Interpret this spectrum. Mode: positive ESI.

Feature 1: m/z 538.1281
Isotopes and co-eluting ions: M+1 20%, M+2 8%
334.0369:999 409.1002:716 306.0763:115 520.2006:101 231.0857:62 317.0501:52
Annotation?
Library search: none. Formula candidates: C26H24N3O8S+ (90% of fragment height). tR 1512 s. Collision energy 35.

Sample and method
Listed for the study as a whole: Petroselinum crispum, blank sample
Mass spectrometer: LTQ-FT (Thermo Fisher Scientific)
This injection: cultivar: Paramount; organism: Petroselinum crispum; treatment: cultivation shelf grown; tissue: root
Project: LC-MS analysis of parsley
Accession: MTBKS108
